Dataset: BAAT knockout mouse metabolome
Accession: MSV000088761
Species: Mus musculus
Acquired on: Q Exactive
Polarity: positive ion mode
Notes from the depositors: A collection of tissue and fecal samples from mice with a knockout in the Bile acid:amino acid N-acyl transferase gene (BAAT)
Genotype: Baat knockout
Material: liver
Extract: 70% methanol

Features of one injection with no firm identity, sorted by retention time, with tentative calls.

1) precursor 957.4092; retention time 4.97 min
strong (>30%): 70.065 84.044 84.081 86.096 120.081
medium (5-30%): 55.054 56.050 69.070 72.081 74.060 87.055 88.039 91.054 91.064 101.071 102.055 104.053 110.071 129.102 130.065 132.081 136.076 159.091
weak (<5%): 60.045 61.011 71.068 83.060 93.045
Fragments with one fitting formula: 136.076 C8H10NO+, 110.071 C5H8N3+, 86.096 C5H12N+, 84.081 C5H10N+, 84.044 C4H6NO+, 72.081 C4H10N+, 70.065 C4H8N+, 56.050 C3H6N+. Commonly read as 136.076 (tyrosine immonium), 110.071 (histidine immonium), 86.096 (leucine or isoleucine immonium), though other structures fit.

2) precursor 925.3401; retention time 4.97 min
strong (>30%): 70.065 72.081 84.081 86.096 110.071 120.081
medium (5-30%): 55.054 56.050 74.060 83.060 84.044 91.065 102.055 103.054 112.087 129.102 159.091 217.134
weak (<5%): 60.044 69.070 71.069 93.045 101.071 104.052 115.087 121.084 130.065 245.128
Fragments with one fitting formula: 110.071 C5H8N3+, 86.096 C5H12N+, 84.081 C5H10N+, 84.044 C4H6NO+, 72.081 C4H10N+, 70.065 C4H8N+, 56.050 C3H6N+, 55.054 C4H7+. Commonly read as 110.071 (histidine immonium), 86.096 (leucine or isoleucine immonium), 84.081 (lysine or pipecolate immonium), though other structures fit.

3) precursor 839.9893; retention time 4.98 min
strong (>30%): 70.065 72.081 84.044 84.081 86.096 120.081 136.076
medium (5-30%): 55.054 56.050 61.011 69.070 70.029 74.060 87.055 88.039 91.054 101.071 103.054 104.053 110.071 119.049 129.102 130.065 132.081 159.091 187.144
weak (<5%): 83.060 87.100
Fragments with one fitting formula: 136.076 C8H10NO+, 110.071 C5H8N3+, 86.096 C5H12N+, 84.081 C5H10N+, 84.044 C4H6NO+, 72.081 C4H10N+, 70.065 C4H8N+, 56.050 C3H6N+. Commonly read as 136.076 (tyrosine immonium), 110.071 (histidine immonium), 86.096 (leucine or isoleucine immonium), though other structures fit.

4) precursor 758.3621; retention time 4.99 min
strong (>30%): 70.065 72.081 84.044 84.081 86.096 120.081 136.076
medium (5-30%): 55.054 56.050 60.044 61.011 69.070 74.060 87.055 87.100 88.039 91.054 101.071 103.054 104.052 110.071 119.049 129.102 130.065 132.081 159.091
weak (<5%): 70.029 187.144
Fragments with one fitting formula: 136.076 C8H10NO+, 110.071 C5H8N3+, 86.096 C5H12N+, 84.081 C5H10N+, 84.044 C4H6NO+, 72.081 C4H10N+, 70.065 C4H8N+, 56.050 C3H6N+. Commonly read as 136.076 (tyrosine immonium), 110.071 (histidine immonium), 86.096 (leucine or isoleucine immonium), though other structures fit. Candidate ion formulas, none certain: C43H56N3O5S2+ 0.15.

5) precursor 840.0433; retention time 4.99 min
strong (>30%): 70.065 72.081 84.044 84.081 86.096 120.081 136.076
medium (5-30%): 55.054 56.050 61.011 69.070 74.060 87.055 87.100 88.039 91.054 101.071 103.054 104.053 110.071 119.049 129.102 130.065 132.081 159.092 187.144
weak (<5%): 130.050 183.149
Fragments with one fitting formula: 136.076 C8H10NO+, 110.071 C5H8N3+, 86.096 C5H12N+, 84.081 C5H10N+, 84.044 C4H6NO+, 72.081 C4H10N+, 70.065 C4H8N+, 56.050 C3H6N+. Commonly read as 136.076 (tyrosine immonium), 110.071 (histidine immonium), 86.096 (leucine or isoleucine immonium), though other structures fit.

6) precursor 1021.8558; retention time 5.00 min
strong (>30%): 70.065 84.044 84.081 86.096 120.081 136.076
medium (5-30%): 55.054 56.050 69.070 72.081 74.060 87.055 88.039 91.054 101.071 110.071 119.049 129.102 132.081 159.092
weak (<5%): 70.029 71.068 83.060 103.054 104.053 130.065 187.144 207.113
Fragments with one fitting formula: 136.076 C8H10NO+, 110.071 C5H8N3+, 86.096 C5H12N+, 84.081 C5H10N+, 84.044 C4H6NO+, 72.081 C4H10N+, 70.065 C4H8N+, 56.050 C3H6N+. Commonly read as 136.076 (tyrosine immonium), 110.071 (histidine immonium), 86.096 (leucine or isoleucine immonium), though other structures fit.

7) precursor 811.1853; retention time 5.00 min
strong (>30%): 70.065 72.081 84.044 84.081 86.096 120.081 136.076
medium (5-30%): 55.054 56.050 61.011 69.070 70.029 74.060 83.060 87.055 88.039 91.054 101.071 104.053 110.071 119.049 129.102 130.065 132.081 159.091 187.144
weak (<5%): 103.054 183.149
Fragments with one fitting formula: 136.076 C8H10NO+, 110.071 C5H8N3+, 86.096 C5H12N+, 84.081 C5H10N+, 84.044 C4H6NO+, 72.081 C4H10N+, 70.065 C4H8N+, 56.050 C3H6N+. Commonly read as 136.076 (tyrosine immonium), 110.071 (histidine immonium), 86.096 (leucine or isoleucine immonium), though other structures fit.

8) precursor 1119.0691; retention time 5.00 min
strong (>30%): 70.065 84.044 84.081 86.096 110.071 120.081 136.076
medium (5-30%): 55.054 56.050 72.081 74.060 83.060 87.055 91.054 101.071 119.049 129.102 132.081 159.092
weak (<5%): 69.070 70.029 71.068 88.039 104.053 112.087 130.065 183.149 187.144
Fragments with one fitting formula: 136.076 C8H10NO+, 110.071 C5H8N3+, 86.096 C5H12N+, 84.081 C5H10N+, 84.044 C4H6NO+, 72.081 C4H10N+, 70.065 C4H8N+, 56.050 C3H6N+. Commonly read as 136.076 (tyrosine immonium), 110.071 (histidine immonium), 86.096 (leucine or isoleucine immonium), though other structures fit.

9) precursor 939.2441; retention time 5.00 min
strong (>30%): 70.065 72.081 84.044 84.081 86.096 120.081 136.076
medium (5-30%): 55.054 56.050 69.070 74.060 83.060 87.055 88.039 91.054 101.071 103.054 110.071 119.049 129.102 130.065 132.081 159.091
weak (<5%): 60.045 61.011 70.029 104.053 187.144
Fragments with one fitting formula: 136.076 C8H10NO+, 110.071 C5H8N3+, 86.096 C5H12N+, 84.081 C5H10N+, 84.044 C4H6NO+, 72.081 C4H10N+, 70.065 C4H8N+, 56.050 C3H6N+. Commonly read as 136.076 (tyrosine immonium), 110.071 (histidine immonium), 86.096 (leucine or isoleucine immonium), though other structures fit.

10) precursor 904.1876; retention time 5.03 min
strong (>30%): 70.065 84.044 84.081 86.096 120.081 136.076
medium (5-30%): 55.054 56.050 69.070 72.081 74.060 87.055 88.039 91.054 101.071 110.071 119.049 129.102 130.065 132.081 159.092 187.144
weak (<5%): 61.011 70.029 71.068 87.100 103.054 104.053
Fragments with one fitting formula: 136.076 C8H10NO+, 110.071 C5H8N3+, 86.096 C5H12N+, 84.081 C5H10N+, 84.044 C4H6NO+, 72.081 C4H10N+, 70.065 C4H8N+, 56.050 C3H6N+. Commonly read as 136.076 (tyrosine immonium), 110.071 (histidine immonium), 86.096 (leucine or isoleucine immonium), though other structures fit.

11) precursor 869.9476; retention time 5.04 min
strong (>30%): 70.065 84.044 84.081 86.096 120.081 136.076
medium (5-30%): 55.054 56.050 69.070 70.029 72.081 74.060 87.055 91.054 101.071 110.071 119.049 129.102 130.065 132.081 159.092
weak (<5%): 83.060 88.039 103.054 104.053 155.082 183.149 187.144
Fragments with one fitting formula: 136.076 C8H10NO+, 110.071 C5H8N3+, 86.096 C5H12N+, 84.081 C5H10N+, 84.044 C4H6NO+, 72.081 C4H10N+, 70.065 C4H8N+, 56.050 C3H6N+. Commonly read as 136.076 (tyrosine immonium), 110.071 (histidine immonium), 86.096 (leucine or isoleucine immonium), though other structures fit.

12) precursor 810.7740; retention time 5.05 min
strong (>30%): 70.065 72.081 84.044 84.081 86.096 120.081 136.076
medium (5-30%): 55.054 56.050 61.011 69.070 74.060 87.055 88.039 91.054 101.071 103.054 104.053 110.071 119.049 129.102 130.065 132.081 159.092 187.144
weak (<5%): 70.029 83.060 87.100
Fragments with one fitting formula: 136.076 C8H10NO+, 110.071 C5H8N3+, 86.096 C5H12N+, 84.081 C5H10N+, 84.044 C4H6NO+, 72.081 C4H10N+, 70.065 C4H8N+, 56.050 C3H6N+. Commonly read as 136.076 (tyrosine immonium), 110.071 (histidine immonium), 86.096 (leucine or isoleucine immonium), though other structures fit.

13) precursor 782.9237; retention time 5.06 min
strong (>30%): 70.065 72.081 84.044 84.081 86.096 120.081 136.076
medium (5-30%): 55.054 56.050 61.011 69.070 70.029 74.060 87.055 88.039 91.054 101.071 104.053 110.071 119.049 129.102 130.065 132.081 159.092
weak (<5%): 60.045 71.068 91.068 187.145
Fragments with one fitting formula: 136.076 C8H10NO+, 110.071 C5H8N3+, 86.096 C5H12N+, 84.081 C5H10N+, 84.044 C4H6NO+, 72.081 C4H10N+, 70.065 C4H8N+, 56.050 C3H6N+. Commonly read as 136.076 (tyrosine immonium), 110.071 (histidine immonium), 86.096 (leucine or isoleucine immonium), though other structures fit.

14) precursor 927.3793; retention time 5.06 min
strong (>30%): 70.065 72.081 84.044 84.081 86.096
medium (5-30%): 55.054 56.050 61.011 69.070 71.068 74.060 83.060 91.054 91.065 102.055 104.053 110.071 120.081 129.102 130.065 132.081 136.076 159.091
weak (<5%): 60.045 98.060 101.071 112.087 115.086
Fragments with one fitting formula: 136.076 C8H10NO+, 110.071 C5H8N3+, 86.096 C5H12N+, 84.081 C5H10N+, 84.044 C4H6NO+, 72.081 C4H10N+, 70.065 C4H8N+, 56.050 C3H6N+. Commonly read as 136.076 (tyrosine immonium), 110.071 (histidine immonium), 86.096 (leucine or isoleucine immonium), though other structures fit.

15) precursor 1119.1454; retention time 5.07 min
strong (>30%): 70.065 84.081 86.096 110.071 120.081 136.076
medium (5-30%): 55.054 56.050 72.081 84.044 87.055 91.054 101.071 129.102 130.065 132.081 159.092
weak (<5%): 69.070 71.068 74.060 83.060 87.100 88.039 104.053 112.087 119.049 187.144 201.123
Fragments with one fitting formula: 136.076 C8H10NO+, 110.071 C5H8N3+, 86.096 C5H12N+, 84.081 C5H10N+, 84.044 C4H6NO+, 72.081 C4H10N+, 70.065 C4H8N+, 56.050 C3H6N+. Commonly read as 136.076 (tyrosine immonium), 110.071 (histidine immonium), 86.096 (leucine or isoleucine immonium), though other structures fit.

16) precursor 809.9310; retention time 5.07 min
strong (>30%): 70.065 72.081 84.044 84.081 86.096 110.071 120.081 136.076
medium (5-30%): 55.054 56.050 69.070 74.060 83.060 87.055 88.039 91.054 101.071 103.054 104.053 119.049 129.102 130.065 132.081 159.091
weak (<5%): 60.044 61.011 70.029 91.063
Fragments with one fitting formula: 136.076 C8H10NO+, 110.071 C5H8N3+, 86.096 C5H12N+, 84.081 C5H10N+, 84.044 C4H6NO+, 72.081 C4H10N+, 70.065 C4H8N+, 56.050 C3H6N+. Commonly read as 136.076 (tyrosine immonium), 110.071 (histidine immonium), 86.096 (leucine or isoleucine immonium), though other structures fit.

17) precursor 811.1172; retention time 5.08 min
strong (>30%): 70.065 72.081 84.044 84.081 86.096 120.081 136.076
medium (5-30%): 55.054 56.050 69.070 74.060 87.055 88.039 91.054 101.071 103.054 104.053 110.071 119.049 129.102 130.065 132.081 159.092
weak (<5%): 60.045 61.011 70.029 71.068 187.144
Fragments with one fitting formula: 136.076 C8H10NO+, 110.071 C5H8N3+, 86.096 C5H12N+, 84.081 C5H10N+, 84.044 C4H6NO+, 72.081 C4H10N+, 70.065 C4H8N+, 56.050 C3H6N+. Commonly read as 136.076 (tyrosine immonium), 110.071 (histidine immonium), 86.096 (leucine or isoleucine immonium), though other structures fit.

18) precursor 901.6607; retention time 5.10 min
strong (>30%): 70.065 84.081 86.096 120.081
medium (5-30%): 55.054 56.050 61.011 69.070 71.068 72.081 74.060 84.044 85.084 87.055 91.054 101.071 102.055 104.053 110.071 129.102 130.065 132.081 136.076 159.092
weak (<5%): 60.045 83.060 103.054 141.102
Fragments with one fitting formula: 136.076 C8H10NO+, 110.071 C5H8N3+, 86.096 C5H12N+, 84.081 C5H10N+, 84.044 C4H6NO+, 72.081 C4H10N+, 70.065 C4H8N+, 56.050 C3H6N+. Commonly read as 136.076 (tyrosine immonium), 110.071 (histidine immonium), 86.096 (leucine or isoleucine immonium), though other structures fit.

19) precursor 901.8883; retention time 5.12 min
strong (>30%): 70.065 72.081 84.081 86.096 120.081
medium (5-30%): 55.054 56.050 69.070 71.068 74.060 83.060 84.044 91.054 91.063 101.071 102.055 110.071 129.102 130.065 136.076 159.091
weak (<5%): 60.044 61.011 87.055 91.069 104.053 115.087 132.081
Fragments with one fitting formula: 136.076 C8H10NO+, 110.071 C5H8N3+, 86.096 C5H12N+, 84.081 C5H10N+, 84.044 C4H6NO+, 72.081 C4H10N+, 70.065 C4H8N+, 56.050 C3H6N+. Commonly read as 136.076 (tyrosine immonium), 110.071 (histidine immonium), 86.096 (leucine or isoleucine immonium), though other structures fit.
